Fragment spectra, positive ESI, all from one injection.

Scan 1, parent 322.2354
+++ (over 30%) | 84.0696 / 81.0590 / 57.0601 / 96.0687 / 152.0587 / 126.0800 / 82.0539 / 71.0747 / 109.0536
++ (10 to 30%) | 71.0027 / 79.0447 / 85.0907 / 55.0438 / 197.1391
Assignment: Ion formula probably C19H32NO3+. A better scan would help confirm this. Much of the strong signal is not assigned to this ion. tR 2.0 min.

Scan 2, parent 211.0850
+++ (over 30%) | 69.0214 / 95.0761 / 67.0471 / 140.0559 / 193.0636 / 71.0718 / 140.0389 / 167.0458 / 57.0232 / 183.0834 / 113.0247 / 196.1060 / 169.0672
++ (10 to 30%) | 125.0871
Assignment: Ion formula probably C13H11N2O+. A better scan would help confirm this. tR 2.0 min.

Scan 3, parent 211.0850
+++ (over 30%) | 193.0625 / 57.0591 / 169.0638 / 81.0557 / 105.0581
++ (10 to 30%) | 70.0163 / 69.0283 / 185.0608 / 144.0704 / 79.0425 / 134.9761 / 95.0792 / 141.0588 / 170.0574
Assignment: Ion formula probably C13H11N2O+. A better scan would help confirm this. tR 2.0 min.

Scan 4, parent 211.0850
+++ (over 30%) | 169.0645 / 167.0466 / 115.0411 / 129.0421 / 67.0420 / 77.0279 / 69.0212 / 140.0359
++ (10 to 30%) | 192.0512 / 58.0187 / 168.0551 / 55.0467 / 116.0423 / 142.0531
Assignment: Ion formula probably C13H11N2O+. A better scan would help confirm this. Much of the strong signal is not assigned to this ion. tR 2.0 min.

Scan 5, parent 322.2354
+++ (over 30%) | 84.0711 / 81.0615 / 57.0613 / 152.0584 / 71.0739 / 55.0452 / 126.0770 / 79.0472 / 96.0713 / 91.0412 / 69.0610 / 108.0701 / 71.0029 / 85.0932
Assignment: Ion formula probably C19H32NO3+. A better scan would help confirm this. Much of the strong signal is not assigned to this ion. tR 2.0 min.

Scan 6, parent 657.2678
+++ (over 30%) | 381.1388 / 281.0853 / 657.2647 [C29H46NaO15+ (precursor)] / 295.1035 [C11H19O9+] / 195.0491 [C6H11O7+] / 467.1824 [C21H32NaO10+] / 367.1259 [C14H23O11+] / 209.0659 [C7H13O7+] / 385.1357 [C14H25O12+] / 553.2188 [C25H38NaO12+] / 299.1020
++ (10 to 30%) | 468.1842 / 382.1466 / 282.0900
Assignment: Ion formula probably C29H46NaO15+. Another ion of the same compound would help confirm this. Confidence 0.71. tR 2.0 min.

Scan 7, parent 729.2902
+++ (over 30%) | 729.2921 [C32H50NaO17+ (precursor)]
++ (10 to 30%) | 316.2805
+ (up to 10%) | 245.9979 / 388.0357 / 471.1631 [C16H32NaO14+] / 526.2789 / 301.1947 / 573.2434 / 467.1721 / 318.2319 / 317.2272 [C24H29+] / 367.1232 / 274.1021 / 590.5148
Assignment: C32H50NaO17+; most likely C32H50O17 as [M+Na]+. No structure assigned. A better scan would help confirm this. Confidence 0.92. tR 2.1 min.
Possible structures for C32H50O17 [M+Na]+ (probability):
  21% CC(O)CC(=O)OC(C)CC(=O)OC(C)CC(=O)OC(C)CC(=O)OC(C)CC(=O)OC(C)CC(=O)OC(C)CC(=O)OC(C)CC(=O)O (in silico)
  79% something else

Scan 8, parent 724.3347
+++ (over 30%) | 724.3360 [C32H54NO17+ (precursor)]
++ (10 to 30%) | 155.0652 / 259.1020 [C8H19O9+] / 605.2503 / 689.2932 [C32H49O16+ (H2O + NH3 lost)] / 353.2891 / 431.1761 [C16H31O13+] / 708.2899 / 707.3058 [C32H51O17+ (NH3 lost)] / 431.2025 / 621.2731 [C28H45O15+]
+ (up to 10%) | 707.3311 / 463.2402 / 535.2146
Assignment: Ion formula probably C32H54NO17+. A better scan would help confirm this. Confidence 0.89. tR 2.1 min.

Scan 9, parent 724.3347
+++ (over 30%) | 155.0629 / 69.0277 / 241.0941 / 345.1472 [C23H21O3+] / 173.0683 / 431.1823 / 87.0375
++ (10 to 30%) | 535.2388 [C24H39O13+] / 432.1806 / 518.2253 [C23H36NO12+] / 621.2490 [C31H41O13+] / 517.2091 [C20H37O15+] / 259.1135 [C19H15O+] / 467.2040
Assignment: The ion is C32H54NO17+. A better scan would help confirm this. Confidence 0.91. tR 2.1 min.

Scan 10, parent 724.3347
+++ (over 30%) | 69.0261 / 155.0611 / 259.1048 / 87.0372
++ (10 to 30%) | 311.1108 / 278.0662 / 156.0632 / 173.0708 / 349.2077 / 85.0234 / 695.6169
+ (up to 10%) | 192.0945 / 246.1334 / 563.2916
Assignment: The ion is C32H54NO17+. A better scan would help confirm this. Much of the strong signal is not assigned to this ion. tR 2.1 min.

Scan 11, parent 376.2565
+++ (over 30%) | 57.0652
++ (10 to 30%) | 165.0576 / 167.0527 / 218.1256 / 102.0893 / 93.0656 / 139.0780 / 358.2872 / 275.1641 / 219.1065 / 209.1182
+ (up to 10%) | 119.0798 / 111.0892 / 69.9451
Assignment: Ion formula probably C21H34N3O3+. A better scan would help confirm this. Much of the strong signal is not assigned to this ion. tR 2.1 min.

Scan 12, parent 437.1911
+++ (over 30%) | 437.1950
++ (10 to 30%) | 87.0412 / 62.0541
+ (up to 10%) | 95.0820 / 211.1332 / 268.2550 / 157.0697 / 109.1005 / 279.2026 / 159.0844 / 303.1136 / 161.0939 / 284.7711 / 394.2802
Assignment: Ion formula probably C24H30NaO6+. Another ion of the same compound would help confirm this. tR 2.1 min.

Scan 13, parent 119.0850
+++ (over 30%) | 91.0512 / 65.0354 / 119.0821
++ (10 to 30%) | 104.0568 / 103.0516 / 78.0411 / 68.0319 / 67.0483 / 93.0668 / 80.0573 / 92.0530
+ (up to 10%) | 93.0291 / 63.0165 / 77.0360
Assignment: The ion is C9H11+. A better scan would help confirm this. Much of the strong signal is not assigned to this ion. tR 2.2 min.

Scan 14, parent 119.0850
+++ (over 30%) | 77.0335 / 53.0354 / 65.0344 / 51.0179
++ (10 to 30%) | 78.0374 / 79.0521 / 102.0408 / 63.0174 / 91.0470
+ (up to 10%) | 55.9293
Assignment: The ion is C9H11+. A better scan would help confirm this. Much of the strong signal is not assigned to this ion. tR 2.2 min.

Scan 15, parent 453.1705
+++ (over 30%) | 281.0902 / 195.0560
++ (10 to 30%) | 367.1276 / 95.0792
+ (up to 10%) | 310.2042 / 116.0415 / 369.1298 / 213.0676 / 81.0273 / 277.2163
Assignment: The ion is C20H30NaO10+. A better scan would help confirm this. Much of the strong signal is not assigned to this ion. tR 2.2 min.

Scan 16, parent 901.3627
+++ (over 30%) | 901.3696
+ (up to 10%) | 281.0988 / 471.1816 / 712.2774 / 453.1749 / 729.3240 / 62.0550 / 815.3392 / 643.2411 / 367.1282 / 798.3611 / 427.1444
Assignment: [M+Na]+ of C40H62O21, probably CC(O)CC(=O)OC(C)CC(=O)OC(C)CC(=O)OC(C)CC(=O)OC(C)CC(=O)OC(C)CC(=O)OC(C)CC(=O)OC(C)CC(=O)OC(C)CC(=O)OC(C)CC(=O)O. A better scan would help confirm this. Confidence 0.71. tR 2.2 min.
Possible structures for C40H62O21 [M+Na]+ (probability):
  71% CC(O)CC(=O)OC(C)CC(=O)OC(C)CC(=O)OC(C)CC(=O)OC(C)CC(=O)OC(C)CC(=O)OC(C)CC(=O)OC(C)CC(=O)OC(C)CC(=O)OC(C)CC(=O)O
  29% something else

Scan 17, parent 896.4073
+++ (over 30%) | 896.4129 [C40H66NO21+ (precursor)]
++ (10 to 30%) | 155.0680
+ (up to 10%) | 241.1042 [C12H17O5+] / 345.1494 [C23H21O3+] / 69.0306 / 517.2200 / 431.1793 [C34H23+] / 879.3859 [C40H63O21+ (NH3 lost)] / 363.1569 [C23H23O4+] / 327.1450 / 518.2309 / 518.2515 / 259.1083 [C19H15O+] / 173.0761
Assignment: The ion is C40H66NO21+. A better scan would help confirm this. Confidence 0.91. tR 2.2 min.

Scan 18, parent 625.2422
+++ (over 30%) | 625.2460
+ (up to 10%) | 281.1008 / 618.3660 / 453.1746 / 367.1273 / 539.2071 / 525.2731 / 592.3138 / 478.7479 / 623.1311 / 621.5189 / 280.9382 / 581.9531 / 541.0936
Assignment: [M+Na]+ of C28H42O14; best candidate, uncertain: CC1CC(=O)OC(C)CC(=O)OC(C)CC(=O)OC(C)CC(=O)OC(C)CC(=O)OC(C)CC(=O)OC(C)CC(=O)O1. Likely class: Carboxylic acids and derivatives. A better scan would help confirm this. Confidence 0.51. tR 2.2 min.
Possible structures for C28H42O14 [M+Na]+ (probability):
  51% CC1CC(=O)OC(C)CC(=O)OC(C)CC(=O)OC(C)CC(=O)OC(C)CC(=O)OC(C)CC(=O)OC(C)CC(=O)O1
  5% CCC1OC(=O)C(CC)OC(=O)C(CC)OC(=O)C(CC)OC(=O)C(CC)OC(=O)C(CC)OC(=O)C(CC)OC1=O
  44% something else

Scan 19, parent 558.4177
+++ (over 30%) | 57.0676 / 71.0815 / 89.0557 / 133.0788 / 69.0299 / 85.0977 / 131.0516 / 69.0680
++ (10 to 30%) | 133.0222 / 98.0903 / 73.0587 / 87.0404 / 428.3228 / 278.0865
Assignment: C27H60NO10+; most likely C27H56O10 as [M+NH4]+. No structure assigned. Much of the strong signal is not assigned to this ion. tR 2.2 min.

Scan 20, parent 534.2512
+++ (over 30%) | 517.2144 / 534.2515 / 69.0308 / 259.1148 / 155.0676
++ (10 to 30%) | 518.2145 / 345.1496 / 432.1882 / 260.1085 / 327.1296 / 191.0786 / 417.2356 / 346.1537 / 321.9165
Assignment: The ion is C24H40NO12+. A better scan would help confirm this. tR 2.3 min.

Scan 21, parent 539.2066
+++ (over 30%) | 281.0957 [C21H13O+] / 367.1393 [C18H23O8+] / 59.0450
++ (10 to 30%) | 80.0522 / 195.0560 / 196.0619 / 282.1053 / 213.0735 / 420.1828 / 109.0195 / 283.1027
+ (up to 10%) | 331.0621
Assignment: The ion is C24H36NaO12+. A better scan would help confirm this. Confidence 0.96. tR 2.3 min.

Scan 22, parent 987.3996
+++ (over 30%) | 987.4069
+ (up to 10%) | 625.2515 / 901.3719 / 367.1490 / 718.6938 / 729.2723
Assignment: C44H68NaO23+; most likely C44H68O23 as [M+Na]+. No structure assigned. A better scan would help confirm this. Confidence 0.90. tR 2.3 min.
Possible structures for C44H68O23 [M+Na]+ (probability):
  16% CC(O)CC(=O)OC(C)CC(=O)OC(C)CC(=O)OC(C)CC(=O)OC(C)CC(=O)OC(C)CC(=O)OC(C)CC(=O)OC(C)CC(=O)OC(C)CC(=O)OC(C)CC(=O)OC(C)CC(=O)O (in silico)
  84% something else

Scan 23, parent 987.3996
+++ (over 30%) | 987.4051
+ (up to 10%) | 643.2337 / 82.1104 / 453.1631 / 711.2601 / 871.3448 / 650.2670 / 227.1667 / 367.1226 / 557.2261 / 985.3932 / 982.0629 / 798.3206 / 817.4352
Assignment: C44H68NaO23+; most likely C44H68O23 as [M+Na]+. No structure assigned. A better scan would help confirm this. Confidence 0.90. tR 2.3 min.
Possible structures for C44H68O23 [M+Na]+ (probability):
  18% CC(O)CC(=O)OC(C)CC(=O)OC(C)CC(=O)OC(C)CC(=O)OC(C)CC(=O)OC(C)CC(=O)OC(C)CC(=O)OC(C)CC(=O)OC(C)CC(=O)OC(C)CC(=O)OC(C)CC(=O)O (in silico)
  82% something else

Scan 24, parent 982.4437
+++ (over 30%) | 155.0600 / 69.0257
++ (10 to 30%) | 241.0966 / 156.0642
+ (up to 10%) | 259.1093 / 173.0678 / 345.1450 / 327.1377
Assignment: Ion formula probably C44H72NO23+. A better scan would help confirm this. Much of the strong signal is not assigned to this ion. tR 2.3 min.

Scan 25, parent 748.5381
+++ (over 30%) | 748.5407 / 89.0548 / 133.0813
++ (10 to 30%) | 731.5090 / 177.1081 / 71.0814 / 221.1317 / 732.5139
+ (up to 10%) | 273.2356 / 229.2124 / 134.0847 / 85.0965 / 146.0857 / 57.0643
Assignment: Ion formula probably C36H78NO14+. A better scan would help confirm this. tR 2.3 min.

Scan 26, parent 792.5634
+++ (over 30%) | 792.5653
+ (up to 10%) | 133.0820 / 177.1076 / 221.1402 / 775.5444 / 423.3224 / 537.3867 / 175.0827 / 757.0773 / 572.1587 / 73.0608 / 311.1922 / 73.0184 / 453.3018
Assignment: Ion formula probably C38H82NO15+. A better scan would help confirm this. tR 2.3 min.

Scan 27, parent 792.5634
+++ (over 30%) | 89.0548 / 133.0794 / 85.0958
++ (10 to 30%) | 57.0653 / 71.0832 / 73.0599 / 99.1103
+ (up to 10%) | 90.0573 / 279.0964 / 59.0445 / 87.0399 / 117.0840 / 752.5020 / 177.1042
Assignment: Ion formula probably C38H82NO15+. A better scan would help confirm this. Much of the strong signal is not assigned to this ion. tR 2.3 min.

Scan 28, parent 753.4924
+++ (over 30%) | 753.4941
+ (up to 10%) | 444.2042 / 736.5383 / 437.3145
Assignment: Ion formula probably C36H74NaO14+. Another ion of the same compound would help confirm this. tR 2.3 min.

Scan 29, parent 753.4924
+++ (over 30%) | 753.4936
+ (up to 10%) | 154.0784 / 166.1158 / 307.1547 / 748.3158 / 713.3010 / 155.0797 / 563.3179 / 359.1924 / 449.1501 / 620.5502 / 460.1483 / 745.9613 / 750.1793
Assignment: The ion is C36H74NaO14+. Another ion of the same compound would help confirm this. tR 2.3 min.

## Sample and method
Organism: Antarctic bacteria
Mass spectrometer: Agilent QTOF
Medium: GYA
Treatment: untreated control
Dataset: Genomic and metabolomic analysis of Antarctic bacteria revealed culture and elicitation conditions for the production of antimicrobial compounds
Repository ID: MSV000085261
